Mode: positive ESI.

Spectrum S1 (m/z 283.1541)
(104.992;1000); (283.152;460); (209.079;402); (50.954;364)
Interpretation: Best ion formula, uncertain: C15H23O5+. This ion alone may not settle the call. Some main peaks are unassigned, so the spectrum may be mixed. The spectrum may be mixed. RT 27.8 min. Collision energy 30.

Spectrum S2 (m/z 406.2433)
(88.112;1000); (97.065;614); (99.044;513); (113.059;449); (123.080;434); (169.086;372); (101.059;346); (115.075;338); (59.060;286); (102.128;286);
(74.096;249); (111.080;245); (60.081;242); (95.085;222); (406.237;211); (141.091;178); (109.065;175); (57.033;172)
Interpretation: Best ion formula, uncertain: C19H36NO8+. (p = 0.76). RT 27.8 min. Collision energy 30.
Peaks:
  169.086 = C9H13O3+
  141.091 = C8H13O2+
  123.080 = C8H11O+
  115.075 = C6H11O2+
  113.059 = C6H9O2+
  111.080 = C7H11O+
  109.065 = C7H9O+
  101.059 = C5H9O2+
  99.044 = C5H7O2+
  97.065 = C6H9O+
  95.085 = C7H11+
  57.033 = C3H5O+

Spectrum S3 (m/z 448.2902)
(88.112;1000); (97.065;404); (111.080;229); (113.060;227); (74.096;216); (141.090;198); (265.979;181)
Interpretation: The ion is C22H42NO8+. A better scan would help confirm this. (p = 0.91). RT 27.8 min. Collision energy 30.
Peaks:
  141.090 = C8H13O2+
  113.060 = C6H9O2+
  111.080 = C7H11O+
  97.065 = C6H9O+

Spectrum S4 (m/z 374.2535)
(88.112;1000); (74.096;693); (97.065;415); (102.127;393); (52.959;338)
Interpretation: Best ion formula, uncertain: C19H36NO6+. (p = 0.85) The spectrum may be mixed. RT 27.8 min. Collision energy 30.
Peaks:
  102.127 = C6H16N+
  97.065 = C6H9O+
  88.112 = C5H14N+
  74.096 = C4H12N+

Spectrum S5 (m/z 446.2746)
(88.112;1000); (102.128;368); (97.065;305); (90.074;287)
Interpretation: Best ion formula, uncertain: C22H40NO8+. This ion alone may not settle the call. (p = 0.72) The spectrum may be mixed. RT 27.8 min. Collision energy 30.
Peaks:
  102.128 = C6H16N+
  97.065 = C6H9O+
  88.112 = C5H14N+

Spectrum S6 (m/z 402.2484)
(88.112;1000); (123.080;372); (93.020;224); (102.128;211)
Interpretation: Best ion formula, uncertain: C20H36NO7+. A better scan would help confirm this. (p = 0.71). RT 27.8 min. Collision energy 30.
Peaks:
  123.080 = C8H11O+
  102.128 = C6H16N+
  93.020 = C5H3NO+•
  88.112 = C5H14N+

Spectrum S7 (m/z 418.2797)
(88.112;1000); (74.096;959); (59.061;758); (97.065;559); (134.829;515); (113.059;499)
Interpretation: Best ion formula, uncertain: C21H40NO7+. A better scan would help confirm this. (p = 0.87) The spectrum may be mixed. RT 27.8 min. Collision energy 30.
Peaks:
  113.059 = C6H9O2+
  97.065 = C6H9O+
  88.112 = C5H14N+
  74.096 = C4H12N+

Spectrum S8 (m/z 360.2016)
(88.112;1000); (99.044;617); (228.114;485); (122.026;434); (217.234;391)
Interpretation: Best ion formula, uncertain: C17H30NO7+. A better scan would help confirm this. (p = 0.83) The spectrum may be mixed. RT 27.8 min. Collision energy 30.
Peaks:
  228.114 = C15H16O2+•
  99.044 = C5H7O2+
  88.112 = C5H14N+

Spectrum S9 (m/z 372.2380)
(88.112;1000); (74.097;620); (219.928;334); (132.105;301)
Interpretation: Best ion formula, uncertain: C19H34NO6+. This ion alone may not settle the call. (p = 0.74) The spectrum may be mixed. RT 27.8 min. Collision energy 30.
Peaks:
  88.112 = C5H14N+
  74.097 = C4H12N+

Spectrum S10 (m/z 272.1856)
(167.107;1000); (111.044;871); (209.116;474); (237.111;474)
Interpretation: Best ion formula, uncertain: C14H26NO4+. (p = 0.53) The spectrum may be mixed. RT 27.8 min. Collision energy 30.
Peaks:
  209.116 = C12H17O3+
  167.107 = C10H15O2+
  111.044 = C6H7O2+

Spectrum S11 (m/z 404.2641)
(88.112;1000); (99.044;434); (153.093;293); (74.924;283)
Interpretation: Best ion formula, uncertain: C20H38NO7+. A better scan would help confirm this. (p = 0.88). RT 27.8 min. Collision energy 30.
Peaks:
  99.044 = C5H7O2+
  88.112 = C5H14N+

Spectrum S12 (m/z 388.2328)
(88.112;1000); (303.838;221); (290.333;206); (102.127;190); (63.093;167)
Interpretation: Best ion formula, uncertain: C19H34NO7+. A better scan would help confirm this. (p = 0.79) The spectrum may be mixed. RT 27.8 min. Collision energy 30.
Peaks:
  102.127 = C6H16N+
  88.112 = C5H14N+

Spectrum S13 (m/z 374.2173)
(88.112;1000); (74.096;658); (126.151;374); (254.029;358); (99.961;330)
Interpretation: Best ion formula, uncertain: C18H32NO7+. A better scan would help confirm this. (p = 0.88) The spectrum may be mixed. RT 27.8 min. Collision energy 30.
Peaks:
  88.112 = C5H14N+
  74.096 = C4H12N+

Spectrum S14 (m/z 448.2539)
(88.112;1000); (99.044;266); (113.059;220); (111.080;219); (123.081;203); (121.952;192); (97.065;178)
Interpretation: By mass alone: 123.081 C8H11O+, 113.059 C6H9O2+, 111.080 C7H11O+, 99.044 C5H7O2+, 97.065 C6H9O+, 88.112 C5H14N+. The spectrum may be mixed. RT 27.8 min. Collision energy 30.

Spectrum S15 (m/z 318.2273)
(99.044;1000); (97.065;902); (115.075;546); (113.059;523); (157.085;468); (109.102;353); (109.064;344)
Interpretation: Best ion formula, uncertain: C16H32NO5+. (p = 0.83) The spectrum may be mixed. RT 27.8 min. Collision energy 30.
Peaks:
  157.085 = C8H13O3+
  115.075 = C6H11O2+
  113.059 = C6H9O2+
  109.102 = C8H13+
  109.064 = C7H9O+
  99.044 = C5H7O2+
  97.065 = C6H9O+

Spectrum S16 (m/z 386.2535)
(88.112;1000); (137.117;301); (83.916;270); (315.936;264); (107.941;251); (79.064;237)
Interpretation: Best ion formula, uncertain: C20H36NO6+. A better scan would help confirm this. The spectrum may be mixed. RT 27.8 min. Collision energy 30.

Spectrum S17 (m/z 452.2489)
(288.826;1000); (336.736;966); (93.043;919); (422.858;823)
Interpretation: Best ion formula, uncertain: C20H38NO10+. This ion alone may not settle the call. Some main peaks are unassigned, so the spectrum may be mixed. RT 27.8 min. Collision energy 30.

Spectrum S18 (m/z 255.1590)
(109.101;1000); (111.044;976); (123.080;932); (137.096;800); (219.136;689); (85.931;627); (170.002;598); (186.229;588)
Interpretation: Best ion formula, uncertain: C14H23O4+. (p = 0.65) The spectrum may be mixed. RT 27.8 min. Collision energy 30.
Peaks:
  137.096 = C9H13O+
  123.080 = C8H11O+
  111.044 = C6H7O2+
  109.101 = C8H13+

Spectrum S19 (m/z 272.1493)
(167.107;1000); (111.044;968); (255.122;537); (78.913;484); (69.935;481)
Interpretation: Best ion formula, uncertain: C13H22NO5+. (p = 0.90) The spectrum may be mixed. RT 27.8 min. Collision energy 30.
Peaks:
  255.122 = C13H19O5+
  167.107 = C10H15O2+
  111.044 = C6H7O2+

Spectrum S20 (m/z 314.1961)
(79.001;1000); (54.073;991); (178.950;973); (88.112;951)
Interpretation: Best ion formula, uncertain: C16H28NO5+. This ion alone may not settle the call. Some main peaks are unassigned, so the spectrum may be mixed. The spectrum may be mixed. RT 27.8 min. Collision energy 30.

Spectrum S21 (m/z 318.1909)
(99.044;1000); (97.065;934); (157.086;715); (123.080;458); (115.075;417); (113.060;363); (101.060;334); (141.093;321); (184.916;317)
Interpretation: Best ion formula, uncertain: C15H28NO6+. (p = 0.87). RT 27.8 min. Collision energy 30.
Peaks:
  157.086 = C8H13O3+
  123.080 = C8H11O+
  115.075 = C6H11O2+
  113.060 = C6H9O2+
  101.060 = C5H9O2+
  99.044 = C5H7O2+
  97.065 = C6H9O+

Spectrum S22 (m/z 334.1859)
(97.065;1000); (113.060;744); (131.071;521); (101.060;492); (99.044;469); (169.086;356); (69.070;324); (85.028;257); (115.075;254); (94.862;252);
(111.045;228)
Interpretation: C15H28NO7+; most likely C15H24O7 as [M+NH4]+. No structure assigned. (p = 0.78). RT 27.8 min. Collision energy 30.
Peaks:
  169.086 = C9H13O3+
  131.071 = C6H11O3+
  115.075 = C6H11O2+
  113.060 = C6H9O2+
  101.060 = C5H9O2+
  99.044 = C5H7O2+
  97.065 = C6H9O+
  85.028 = C4H5O2+
  69.070 = C5H9+

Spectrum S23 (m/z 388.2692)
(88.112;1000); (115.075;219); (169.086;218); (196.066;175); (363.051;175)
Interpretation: Best ion formula, uncertain: C20H38NO6+. (p = 0.70) The spectrum may be mixed. RT 27.8 min. Collision energy 30.
Peaks:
  169.086 = C9H13O3+
  115.075 = C6H11O2+
  88.112 = C5H14N+

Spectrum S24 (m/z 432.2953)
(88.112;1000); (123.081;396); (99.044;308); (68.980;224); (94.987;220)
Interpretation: Best ion formula, uncertain: C22H42NO7+. A better scan would help confirm this. (p = 0.90) The spectrum may be mixed. RT 27.8 min. Collision energy 30.
Peaks:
  123.081 = C8H11O+
  99.044 = C5H7O2+
  88.112 = C5H14N+

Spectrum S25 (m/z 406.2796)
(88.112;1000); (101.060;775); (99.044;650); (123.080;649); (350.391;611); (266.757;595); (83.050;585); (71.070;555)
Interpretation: Best ion formula, uncertain: C20H40NO7+. A better scan would help confirm this. (p = 0.80) The spectrum may be mixed. RT 27.8 min. Collision energy 30.
Peaks:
  123.080 = C8H11O+
  101.060 = C5H9O2+
  99.044 = C5H7O2+
  88.112 = C5H14N+
  83.050 = C5H7O+

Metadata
Organism or sample type: Caenorhabditis elegans
Instrument: Thermo Orbitrap ID-X Tribrid
Study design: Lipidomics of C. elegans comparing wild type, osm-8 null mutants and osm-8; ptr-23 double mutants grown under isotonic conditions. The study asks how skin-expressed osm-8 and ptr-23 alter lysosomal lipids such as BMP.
Method: positive mode lipidomics, C18
Time: day 1 adult
Material: whole worms (day 1 adults)
Genotype: wild type
Medium: NGM plates with OP50, 51 mM NaCl
Title: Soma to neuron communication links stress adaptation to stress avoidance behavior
